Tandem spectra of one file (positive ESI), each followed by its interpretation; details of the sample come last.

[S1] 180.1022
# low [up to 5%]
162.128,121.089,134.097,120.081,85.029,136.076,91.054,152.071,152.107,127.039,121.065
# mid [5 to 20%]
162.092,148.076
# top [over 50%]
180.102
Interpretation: Likely formula C10H13NO2 ([M+H]+, ion C10H14NO2+). Elutes at 40 s.
Peak formulas, by exact mass: 180.102 C10H14NO2+ precursor | 162.092 C10H12NO+ | 152.107 C9H14NO+ | 152.071 C8H10NO2+ | 148.076 C9H10NO+ | 136.076 C8H10NO+ | 134.097 C9H12N+ | 121.089 C8H11N+• | 121.065 C8H9O+ | 120.081 C8H10N+ | 91.054 C7H7+ | 85.029 C4H5O2+
Candidates for C10H13NO2 [M+H]+, with the chance of each: fusaric acid, CCCCc1ccc(C(=O)O)nc1, p=0.10 | 3-(5-ethyl-2-pyridinyl)propanoic acid, CCc1ccc(CCC(=O)O)nc1, p=0.04 | none of these, p=0.86

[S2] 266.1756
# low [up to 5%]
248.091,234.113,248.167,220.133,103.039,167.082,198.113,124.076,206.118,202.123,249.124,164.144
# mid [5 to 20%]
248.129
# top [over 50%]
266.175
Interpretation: The ion is C15H24NO3+. Elutes at 42 s.

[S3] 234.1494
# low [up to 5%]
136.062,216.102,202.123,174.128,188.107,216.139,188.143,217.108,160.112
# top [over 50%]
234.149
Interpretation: The ion is C14H20NO2+. Elutes at 43 s.
Peak formulas, by exact mass: 234.149 C14H20NO2+ precursor | 216.139 C14H18NO+ | 202.123 C13H16NO+ | 188.143 C13H18N+ | 188.107 C12H14NO+ | 174.128 C12H16N+ | 160.112 C11H14N+

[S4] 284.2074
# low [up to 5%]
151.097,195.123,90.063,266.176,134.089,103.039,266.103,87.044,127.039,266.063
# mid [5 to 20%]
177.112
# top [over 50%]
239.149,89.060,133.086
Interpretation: Tentatively 3,6,9,12,15-Pentaoxaheptadecan-1-ol, CCOCCOCCOCCOCCOCCO (C12H26O6, [M+NH4]+). Likely class: Organooxygen compounds. Elutes at 44 s.
Peak formulas, by exact mass: 239.149 C10H23O6+ | 151.097 C6H15O4+ | 133.086 C6H13O3+ | 89.060 C4H9O2+
Candidates for C12H26O6 [M+NH4]+, with the chance of each: 3,6,9,12,15-Pentaoxaheptadecan-1-ol, CCOCCOCCOCCOCCOCCO, p=0.55 | none of these, p=0.45

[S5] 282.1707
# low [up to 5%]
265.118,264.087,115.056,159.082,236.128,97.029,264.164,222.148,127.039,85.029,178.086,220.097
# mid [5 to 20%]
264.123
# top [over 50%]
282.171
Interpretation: The ion is C15H24NO4+. A better scan would help confirm this. Elutes at 47 s.
Peak formulas, by exact mass: 282.171 C15H24NO4+ precursor | 236.128 C13H18NO3+ | 220.097 C12H14NO3+ | 178.086 C10H12NO2+ | 127.039 C6H7O3+ | 97.029 C5H5O2+ | 85.029 C4H5O2+

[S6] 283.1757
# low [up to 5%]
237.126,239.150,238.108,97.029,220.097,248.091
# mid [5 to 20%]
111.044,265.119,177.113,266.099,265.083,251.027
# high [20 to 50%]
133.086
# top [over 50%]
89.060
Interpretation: Tentative formulas, best first: C12H27O7+ 0.65. Top candidate: [M+H]+ of C12H26O7. If C12H27O7+: fragment formulas: 177.113 C8H17O4+, 133.086 C6H13O3+, 111.044 C6H7O2+, 89.060 C4H9O2+. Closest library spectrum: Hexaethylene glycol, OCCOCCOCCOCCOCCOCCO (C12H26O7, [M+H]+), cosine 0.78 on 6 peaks; too weak to name it. Elutes at 48 s.

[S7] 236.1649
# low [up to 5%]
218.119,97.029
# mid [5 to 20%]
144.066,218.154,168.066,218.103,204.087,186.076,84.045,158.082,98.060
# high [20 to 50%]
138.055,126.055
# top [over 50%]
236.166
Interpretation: Likely formula C14H21NO2 ([M+H]+, ion C14H22NO2+). Elutes at 49 s.
Peak formulas, by exact mass: 236.166 C14H22NO2+ precursor | 218.154 C14H20NO+ | 138.055 C7H8NO2+ | 126.055 C6H8NO2+ | 98.060 C5H8NO+ | 97.029 C5H5O2+ | 84.045 C4H6NO+

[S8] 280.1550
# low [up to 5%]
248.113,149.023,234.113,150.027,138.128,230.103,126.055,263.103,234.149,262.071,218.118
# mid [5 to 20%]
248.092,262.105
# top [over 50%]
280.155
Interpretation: Tentative composition C15H22NO4+. A better scan would help confirm this. Elutes at 50 s.
Peak formulas, by exact mass: 280.155 C15H22NO4+ precursor | 234.149 C14H20NO2+ | 234.113 C13H16NO3+ | 218.118 C13H16NO2+ | 149.023 C8H5O3+ | 138.128 C9H16N+ | 126.055 C6H8NO2+

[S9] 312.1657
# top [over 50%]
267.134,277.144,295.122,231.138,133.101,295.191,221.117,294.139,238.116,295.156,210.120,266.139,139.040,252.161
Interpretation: Tentative composition C12H26NO8+. This ion alone may not settle the call. Elutes at 51 s.

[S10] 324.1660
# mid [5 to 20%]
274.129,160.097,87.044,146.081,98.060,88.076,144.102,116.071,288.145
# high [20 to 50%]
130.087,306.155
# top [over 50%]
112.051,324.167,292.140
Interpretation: Likely formula C13H25NO8 ([M+H]+, ion C13H26NO8+). A better scan would help confirm this. Elutes at 54 s.
Peak formulas, by exact mass: 324.167 C13H26NO8+ precursor | 306.155 C13H24NO7+ | 292.140 C12H22NO7+ | 288.145 C13H22NO6+ | 274.129 C12H20NO6+ | 160.097 C7H14NO3+ | 146.081 C6H12NO3+ | 144.102 C7H14NO2+ | 130.087 C6H12NO2+ | 116.071 C5H10NO2+ | 98.060 C5H8NO+ | 88.076 C4H10NO+ | 87.044 C4H7O2+

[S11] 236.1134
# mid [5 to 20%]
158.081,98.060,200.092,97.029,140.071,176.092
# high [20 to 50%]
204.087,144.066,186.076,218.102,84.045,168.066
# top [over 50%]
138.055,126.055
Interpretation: Likely Methyl 2-acetamido-2-deoxy-glucopyranoside, COC1OC(CO)C(O)C(O)C1NC(C)=O or a close isomer (C9H17NO6, [M+H]+). Likely class: Organooxygen compounds. Elutes at 55 s.
Peak formulas, by exact mass: 218.102 C9H16NO5+ | 204.087 C8H14NO5+ | 200.092 C9H14NO4+ | 186.076 C8H12NO4+ | 176.092 C7H14NO4+ | 168.066 C8H10NO3+ | 158.081 C7H12NO3+ | 144.066 C6H10NO3+ | 140.071 C7H10NO2+ | 138.055 C7H8NO2+ | 126.055 C6H8NO2+ | 98.060 C5H8NO+ | 97.029 C5H5O2+ | 84.045 C4H6NO+

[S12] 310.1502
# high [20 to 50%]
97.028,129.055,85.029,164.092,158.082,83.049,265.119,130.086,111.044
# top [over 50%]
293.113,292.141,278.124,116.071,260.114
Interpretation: Likely formula C12H23NO8 ([M+H]+, ion C12H24NO8+). Elutes at 55 s.
Peak formulas, by exact mass: 278.124 C11H20NO7+ | 260.114 C11H18NO6+ | 164.092 C6H14NO4+ | 158.082 C7H12NO3+ | 130.086 C6H12NO2+ | 129.055 C6H9O3+ | 116.071 C5H10NO2+ | 111.044 C6H7O2+ | 97.028 C5H5O2+ | 85.029 C4H5O2+ | 83.049 C5H7O+

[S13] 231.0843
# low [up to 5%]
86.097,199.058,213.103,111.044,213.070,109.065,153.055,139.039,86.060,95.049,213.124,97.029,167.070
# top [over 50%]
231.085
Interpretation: Mass differences fit CH4O to 199.058. Fragments with one fitting formula: 95.049 C6H7O+, 86.060 C4H8NO+. No confident formula. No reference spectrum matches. Elutes at 57 s.

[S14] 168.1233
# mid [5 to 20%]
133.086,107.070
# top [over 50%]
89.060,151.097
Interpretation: [M+NH4]+ of C6H14O4, probably Triethylene glycol, OCCOCCOCCO. Likely class: Organooxygen compounds. Elutes at 60 s.
Peak formulas, by exact mass: 151.097 C6H15O4+ | 133.086 C6H13O3+ | 107.070 C4H11O3+ | 89.060 C4H9O2+
Candidates for C6H14O4 [M+NH4]+, with the chance of each: Triethylene glycol, OCCOCCOCCO, p=0.81 | none of these, p=0.19

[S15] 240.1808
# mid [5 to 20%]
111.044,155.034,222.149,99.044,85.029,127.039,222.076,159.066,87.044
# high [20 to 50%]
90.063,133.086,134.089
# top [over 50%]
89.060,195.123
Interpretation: Tentatively 3,6,9,12-Tetraoxatetradecan-1-ol, CCOCCOCCOCCOCCO (C10H22O5, [M+NH4]+). Elutes at 61 s.
Peak formulas, by exact mass: 195.123 C8H19O5+ | 111.044 C6H7O2+ | 99.044 C5H7O2+ | 89.060 C4H9O2+ | 87.044 C4H7O2+ | 85.029 C4H5O2+
Candidates for C10H22O5 [M+NH4]+, with the chance of each: 3,6,9,12-Tetraoxatetradecan-1-ol, CCOCCOCCOCCOCCO, p=0.61 | none of these, p=0.39

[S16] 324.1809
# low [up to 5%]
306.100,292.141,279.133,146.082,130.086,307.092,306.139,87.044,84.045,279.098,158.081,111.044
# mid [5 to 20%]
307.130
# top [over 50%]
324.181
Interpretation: Tentative composition C17H26NO5+. This ion alone may not settle the call. Elutes at 61 s.
Peak formulas, by exact mass: 324.181 C17H26NO5+ precursor | 158.081 C7H12NO3+ | 146.082 C6H12NO3+ | 130.086 C6H12NO2+ | 111.044 C6H7O2+ | 87.044 C4H7O2+ | 84.045 C4H6NO+

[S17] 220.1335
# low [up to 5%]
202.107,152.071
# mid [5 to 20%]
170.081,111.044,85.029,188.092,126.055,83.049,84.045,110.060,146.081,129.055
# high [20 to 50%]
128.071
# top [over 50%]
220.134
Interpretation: Likely formula C13H17NO2 ([M+H]+, ion C13H18NO2+). Elutes at 62 s.
Peak formulas, by exact mass: 220.134 C13H18NO2+ precursor | 152.071 C8H10NO2+ | 128.071 C6H10NO2+ | 126.055 C6H8NO2+ | 111.044 C6H7O2+ | 110.060 C6H8NO+ | 85.029 C4H5O2+ | 84.045 C4H6NO+ | 83.049 C5H7O+

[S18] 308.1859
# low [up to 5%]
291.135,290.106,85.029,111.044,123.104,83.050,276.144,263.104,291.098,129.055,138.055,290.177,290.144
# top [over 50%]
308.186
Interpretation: The ion is C17H26NO4+. A better scan would help confirm this. Elutes at 64 s.
Peak formulas, by exact mass: 308.186 C17H26NO4+ precursor | 138.055 C7H8NO2+ | 129.055 C6H9O3+ | 111.044 C6H7O2+ | 85.029 C4H5O2+ | 83.050 C5H7O+

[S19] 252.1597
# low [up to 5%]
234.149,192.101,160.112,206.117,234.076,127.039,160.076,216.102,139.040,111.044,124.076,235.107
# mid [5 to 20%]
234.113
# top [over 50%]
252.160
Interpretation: Tentative composition C14H22NO3+. A better scan would help confirm this. Elutes at 64 s.

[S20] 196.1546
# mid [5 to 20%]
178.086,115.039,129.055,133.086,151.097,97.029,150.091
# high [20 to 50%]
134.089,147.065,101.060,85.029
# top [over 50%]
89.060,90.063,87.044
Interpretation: Tentative composition C8H22NO4+. A better scan would help confirm this. Elutes at 65 s.

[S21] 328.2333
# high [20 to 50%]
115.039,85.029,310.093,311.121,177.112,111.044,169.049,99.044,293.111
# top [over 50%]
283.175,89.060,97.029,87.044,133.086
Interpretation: Tentatively CCOCCOCCOCCOCCOCCOCCO (C14H30O7, [M+NH4]+). Likely class: Organooxygen compounds. A better scan would help confirm this. Elutes at 68 s.
Peak formulas, by exact mass: 283.175 C12H27O7+ | 177.112 C8H17O4+ | 133.086 C6H13O3+ | 115.039 C5H7O3+ | 111.044 C6H7O2+ | 99.044 C5H7O2+ | 97.029 C5H5O2+ | 89.060 C4H9O2+ | 87.044 C4H7O2+ | 85.029 C4H5O2+
Candidates for C14H30O7 [M+NH4]+, with the chance of each: CCOCCOCCOCCOCCOCCOCCO, p=0.57 | none of these, p=0.43

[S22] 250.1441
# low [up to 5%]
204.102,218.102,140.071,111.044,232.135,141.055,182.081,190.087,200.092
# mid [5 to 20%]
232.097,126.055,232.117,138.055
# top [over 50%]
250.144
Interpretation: The ion is C14H20NO3+. Elutes at 71 s.
Peak formulas, by exact mass: 250.144 C14H20NO3+ precursor | 204.102 C12H14NO2+ | 190.087 C11H12NO2+ | 182.081 C9H12NO3+ | 141.055 C7H9O3+ | 140.071 C7H10NO2+ | 138.055 C7H8NO2+ | 126.055 C6H8NO2+ | 111.044 C6H7O2+

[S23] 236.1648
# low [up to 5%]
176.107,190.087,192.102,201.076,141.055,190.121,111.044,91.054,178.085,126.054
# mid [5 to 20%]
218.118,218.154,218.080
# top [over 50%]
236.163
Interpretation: Mass differences fit H2O to 218.154. No confident formula. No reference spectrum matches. Elutes at 73 s.

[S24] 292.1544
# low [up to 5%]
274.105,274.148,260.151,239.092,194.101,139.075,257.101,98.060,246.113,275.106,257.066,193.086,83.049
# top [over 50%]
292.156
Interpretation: Tentative composition C16H22NO4+. Elutes at 78 s.
Peak formulas, by exact mass: 292.156 C16H22NO4+ precursor | 246.113 C14H16NO3+ | 193.086 C11H13O3+ | 139.075 C8H11O2+ | 98.060 C5H8NO+ | 83.049 C5H7O+

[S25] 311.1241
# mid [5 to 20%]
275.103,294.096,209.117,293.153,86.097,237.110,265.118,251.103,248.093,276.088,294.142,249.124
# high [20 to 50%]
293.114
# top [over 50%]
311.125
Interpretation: Likely formula C14H18N2O6 ([M+H]+, ion C14H19N2O6+). Elutes at 79 s.
Peak formulas, by exact mass: 311.125 C14H19N2O6+ precursor | 293.114 C14H17N2O5+ | 276.088 C14H14NO5+ | 275.103 C14H15N2O4+ | 265.118 C13H17N2O4+ | 251.103 C12H15N2O4+ | 249.124 C13H17N2O3+ | 209.117 C12H17O3+ | 86.097 C5H12N+

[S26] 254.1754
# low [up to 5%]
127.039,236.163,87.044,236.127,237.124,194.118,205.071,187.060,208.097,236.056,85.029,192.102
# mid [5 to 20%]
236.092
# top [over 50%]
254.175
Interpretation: The ion is C14H24NO3+. This ion alone may not settle the call. Elutes at 85 s.

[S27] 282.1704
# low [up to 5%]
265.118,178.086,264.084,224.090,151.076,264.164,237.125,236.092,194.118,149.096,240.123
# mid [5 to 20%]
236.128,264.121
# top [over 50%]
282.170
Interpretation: Likely formula C15H23NO4 ([M+H]+, ion C15H24NO4+). Elutes at 86 s.
Peak formulas, by exact mass: 282.170 C15H24NO4+ precursor | 240.123 C12H18NO4+ | 236.128 C13H18NO3+ | 194.118 C11H16NO2+ | 178.086 C10H12NO2+ | 151.076 C9H11O2+ | 149.096 C10H13O+

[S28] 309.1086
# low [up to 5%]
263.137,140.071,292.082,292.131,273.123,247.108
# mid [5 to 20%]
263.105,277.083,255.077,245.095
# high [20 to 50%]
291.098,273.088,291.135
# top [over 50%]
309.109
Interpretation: Likely formula C14H16N2O6 ([M+H]+, ion C14H17N2O6+). Elutes at 87 s.
Peak formulas, by exact mass: 309.109 C14H17N2O6+ precursor | 292.082 C14H14NO6+ | 291.098 C14H15N2O5+ | 277.083 C13H13N2O5+ | 273.088 C14H13N2O4+ | 255.077 C14H11N2O3+ | 247.108 C13H15N2O3+ | 140.071 C7H10NO2+

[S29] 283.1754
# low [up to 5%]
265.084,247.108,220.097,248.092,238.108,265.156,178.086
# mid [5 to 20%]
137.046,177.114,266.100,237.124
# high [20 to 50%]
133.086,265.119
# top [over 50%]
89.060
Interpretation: Fragments with one fitting formula: 137.046 C5H5N4O+, 133.086 C6H13O3+, 89.060 C4H9O2+. Possible markers: 133.086 (polyethylene glycol unit), 89.060 (polyethylene glycol unit). Tentative formulas, best first: C12H27O7+ 0.13. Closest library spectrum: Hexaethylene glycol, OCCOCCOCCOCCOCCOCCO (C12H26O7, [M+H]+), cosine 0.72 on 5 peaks; too weak to name it. Elutes at 87 s.

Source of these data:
Source given for the study: Ocean Environmental Samples
Mass spectrometer: Q Exactive
Method: Q Exactive LC-MS
Study: 220420 PlumesBlooms EnvMetabOrbi
